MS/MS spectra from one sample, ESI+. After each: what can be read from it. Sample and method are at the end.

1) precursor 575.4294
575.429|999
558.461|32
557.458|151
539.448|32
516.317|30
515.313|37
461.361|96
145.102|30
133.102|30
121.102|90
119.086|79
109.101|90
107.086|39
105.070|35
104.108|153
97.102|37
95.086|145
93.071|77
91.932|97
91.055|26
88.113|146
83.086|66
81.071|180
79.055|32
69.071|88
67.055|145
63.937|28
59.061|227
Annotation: Fragments with one fitting formula: 104.108 C5H14NO+, 81.071 C6H9+, 59.061 C2H7N2+. Possible markers: 104.108 (choline). RT = 6.5 min

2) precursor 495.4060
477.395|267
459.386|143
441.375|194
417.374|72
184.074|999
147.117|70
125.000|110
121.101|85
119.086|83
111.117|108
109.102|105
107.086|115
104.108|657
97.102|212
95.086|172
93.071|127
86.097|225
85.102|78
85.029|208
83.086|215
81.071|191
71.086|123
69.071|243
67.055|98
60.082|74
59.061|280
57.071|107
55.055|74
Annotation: Neutral losses: H2O to 477.395, 2 H2O to 459.386, 3 H2O to 441.375. Fragments with one fitting formula: 104.108 C5H14NO+, 69.071 C5H9+, 59.061 C2H7N2+. Possible markers: 104.108 (choline). RT = 6.6 min

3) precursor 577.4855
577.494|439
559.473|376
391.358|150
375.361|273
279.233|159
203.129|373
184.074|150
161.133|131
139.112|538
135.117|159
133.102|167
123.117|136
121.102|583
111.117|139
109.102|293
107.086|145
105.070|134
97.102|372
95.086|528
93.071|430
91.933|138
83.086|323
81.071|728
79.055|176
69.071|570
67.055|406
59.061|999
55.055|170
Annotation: The ion is C36H65O5+. RT = 6.6 min

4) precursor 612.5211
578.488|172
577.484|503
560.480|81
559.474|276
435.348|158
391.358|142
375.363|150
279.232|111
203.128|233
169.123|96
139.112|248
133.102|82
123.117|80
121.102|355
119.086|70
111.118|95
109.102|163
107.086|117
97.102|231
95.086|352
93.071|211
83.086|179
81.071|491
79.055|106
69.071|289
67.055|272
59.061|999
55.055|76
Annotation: Neutral losses: H2O + NH3 to 577.484. Best ion formula, uncertain: C36H70NO6+. RT = 6.6 min

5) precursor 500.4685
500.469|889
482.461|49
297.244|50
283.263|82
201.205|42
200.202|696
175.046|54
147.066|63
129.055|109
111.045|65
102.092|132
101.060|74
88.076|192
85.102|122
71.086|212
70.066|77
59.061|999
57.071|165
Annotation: Best ion formula, uncertain: C30H62NO4+. Class: Fatty Acyls. RT = 6.6 min

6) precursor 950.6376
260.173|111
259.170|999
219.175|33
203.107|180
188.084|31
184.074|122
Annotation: Best ion formula, uncertain: C56H88NO11+. RT = 6.6 min

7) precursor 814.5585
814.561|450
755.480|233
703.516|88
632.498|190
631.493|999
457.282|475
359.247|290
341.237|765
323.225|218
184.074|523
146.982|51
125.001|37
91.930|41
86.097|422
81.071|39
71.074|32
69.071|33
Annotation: A weak lead: PC 34:1;O2, C42H82NO10P, [M+Na]+. RT = 6.6 min

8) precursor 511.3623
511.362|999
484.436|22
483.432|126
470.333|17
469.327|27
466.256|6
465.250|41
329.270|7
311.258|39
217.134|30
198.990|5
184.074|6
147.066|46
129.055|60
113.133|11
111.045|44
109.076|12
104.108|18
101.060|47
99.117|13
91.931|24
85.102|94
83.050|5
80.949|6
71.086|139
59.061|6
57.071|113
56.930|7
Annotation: Fragments with one fitting formula: 85.102 C6H13+, 71.086 C5H11+, 57.071 C4H9+. RT = 6.6 min

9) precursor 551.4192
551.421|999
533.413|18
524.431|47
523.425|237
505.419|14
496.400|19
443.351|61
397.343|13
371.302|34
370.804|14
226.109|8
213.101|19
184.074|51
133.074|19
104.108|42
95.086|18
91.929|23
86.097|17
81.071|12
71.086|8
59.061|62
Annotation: Neutral losses: CO to 523.425. Best ion formula, uncertain: C28H60N2O6P+. RT = 6.6 min.
Chance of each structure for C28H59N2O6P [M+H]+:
- CCCCCCCCCCCCCCCCCC(=O)NCC(COP(=O)([O-])OCC[N+](C)(C)C)OCC 0.17
- other 0.83

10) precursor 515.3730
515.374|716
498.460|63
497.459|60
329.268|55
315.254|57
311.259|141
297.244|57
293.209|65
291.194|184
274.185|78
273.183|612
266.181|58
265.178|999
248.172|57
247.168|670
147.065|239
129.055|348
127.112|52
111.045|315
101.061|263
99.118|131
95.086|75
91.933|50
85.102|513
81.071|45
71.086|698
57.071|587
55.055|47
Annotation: C30H52NaO5+; most likely C30H52O5 as [M+Na]+. No structure assigned. RT = 6.7 min

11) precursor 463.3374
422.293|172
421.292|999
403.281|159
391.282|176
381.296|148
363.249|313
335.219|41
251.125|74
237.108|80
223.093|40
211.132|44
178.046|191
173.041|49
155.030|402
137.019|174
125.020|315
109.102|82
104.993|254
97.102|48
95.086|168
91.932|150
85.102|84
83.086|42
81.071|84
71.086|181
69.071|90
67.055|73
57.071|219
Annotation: Neutral losses: C3H6 to 421.292. Fragments with one fitting formula: 95.086 C7H11+, 71.086 C5H11+, 57.071 C4H9+. RT = 6.7 min

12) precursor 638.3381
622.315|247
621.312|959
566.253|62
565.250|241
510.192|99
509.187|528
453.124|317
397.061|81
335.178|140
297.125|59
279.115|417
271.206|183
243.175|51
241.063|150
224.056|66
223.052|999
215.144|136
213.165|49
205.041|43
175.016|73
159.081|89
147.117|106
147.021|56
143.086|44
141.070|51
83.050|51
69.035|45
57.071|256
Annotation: Neutral losses: NH3 to 621.312. Tentatively CC(C)(C)c1ccc(OP2OCC3(CO2)COP(=O)(Oc2ccc(C(C)(C)C)cc2C(C)(C)C)OC3)c(C(C)(C)C)c1 (C33H50O7P2, [M+NH4]+). RT = 6.7 min.
Chance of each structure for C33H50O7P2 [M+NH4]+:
- CC(C)(C)c1ccc(OP2OCC3(CO2)COP(=O)(Oc2ccc(C(C)(C)C)cc2C(C)(C)C)OC3)c(C(C)(C)C)c1 0.55
- other 0.45

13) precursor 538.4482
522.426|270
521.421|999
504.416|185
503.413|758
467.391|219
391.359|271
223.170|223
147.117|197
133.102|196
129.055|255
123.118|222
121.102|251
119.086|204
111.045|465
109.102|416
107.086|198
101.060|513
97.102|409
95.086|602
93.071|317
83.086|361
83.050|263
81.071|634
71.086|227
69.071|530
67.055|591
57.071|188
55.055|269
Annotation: Neutral losses: H2O + NH3 to 503.413. C32H60NO5+; most likely C32H56O5 as [M+NH4]+. No structure assigned. A better scan would help confirm this. RT = 6.7 min

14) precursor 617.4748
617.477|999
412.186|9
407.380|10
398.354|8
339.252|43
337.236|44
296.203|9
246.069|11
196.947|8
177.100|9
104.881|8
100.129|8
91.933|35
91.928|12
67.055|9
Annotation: Best ion formula, uncertain: C36H66NaO6+. A better scan would help confirm this. RT = 6.7 min

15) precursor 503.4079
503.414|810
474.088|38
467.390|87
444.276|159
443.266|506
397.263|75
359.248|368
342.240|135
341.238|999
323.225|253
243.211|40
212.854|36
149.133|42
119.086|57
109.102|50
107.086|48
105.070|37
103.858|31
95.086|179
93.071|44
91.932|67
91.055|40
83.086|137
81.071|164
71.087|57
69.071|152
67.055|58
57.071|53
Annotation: Best ion formula, uncertain: C32H55O4+. The call may need more than this one scan. Some main peaks are unassigned, so the spectrum may be mixed. RT = 6.7 min

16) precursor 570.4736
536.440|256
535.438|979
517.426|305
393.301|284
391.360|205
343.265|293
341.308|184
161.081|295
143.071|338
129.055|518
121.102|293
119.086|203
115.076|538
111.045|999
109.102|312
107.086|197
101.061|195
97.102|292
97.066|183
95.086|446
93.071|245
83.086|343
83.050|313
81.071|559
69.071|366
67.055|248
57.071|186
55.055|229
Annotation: Neutral losses: H2O + NH3 to 535.438. Fragments with one fitting formula: 95.086 C7H11+, 81.071 C6H9+, 69.071 C5H9+. Formula candidates: C33H64NO6+ 0.86. The first would be C33H60O6 as [M+NH4]+. RT = 6.7 min

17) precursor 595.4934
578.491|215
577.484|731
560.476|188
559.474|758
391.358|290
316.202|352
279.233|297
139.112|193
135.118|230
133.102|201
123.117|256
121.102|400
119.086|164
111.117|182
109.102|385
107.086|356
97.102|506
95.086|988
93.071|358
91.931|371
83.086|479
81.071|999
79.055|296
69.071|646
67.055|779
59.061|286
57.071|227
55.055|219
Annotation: Neutral losses: H2O to 577.484, 2 H2O to 559.474. C36H67O6+; most likely C36H66O6 as [M+H]+. No structure assigned. RT = 6.7 min

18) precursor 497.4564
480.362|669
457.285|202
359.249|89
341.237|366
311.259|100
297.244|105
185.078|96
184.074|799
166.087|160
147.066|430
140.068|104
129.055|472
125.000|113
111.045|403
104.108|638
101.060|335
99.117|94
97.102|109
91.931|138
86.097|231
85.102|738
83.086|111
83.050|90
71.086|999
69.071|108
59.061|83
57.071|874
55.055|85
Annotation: Fragments with one fitting formula: 85.102 C6H13+, 71.086 C5H11+, 57.071 C4H9+. RT = 6.8 min

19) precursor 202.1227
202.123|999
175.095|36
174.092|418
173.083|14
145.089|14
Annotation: Neutral losses: C2H4 to 174.092. Tentatively 6-ethoxy-2,4-dimethylquinoline, CCOc1ccc2nc(C)cc(C)c2c1 (C13H15NO, [M+H]+). Class: Quinolines and derivatives. RT = 6.8 min.
Chance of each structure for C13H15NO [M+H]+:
- 6-ethoxy-2,4-dimethylquinoline, CCOc1ccc2nc(C)cc(C)c2c1 0.67
- other 0.33

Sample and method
Organism or sample type: Homo sapiens
Acquired on: Q-Exactive
Preparation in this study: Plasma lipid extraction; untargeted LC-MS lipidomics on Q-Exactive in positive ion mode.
Clinical group: normal control
Material: plasma
Method: positive mode LC-MS, Q-Exactive
Data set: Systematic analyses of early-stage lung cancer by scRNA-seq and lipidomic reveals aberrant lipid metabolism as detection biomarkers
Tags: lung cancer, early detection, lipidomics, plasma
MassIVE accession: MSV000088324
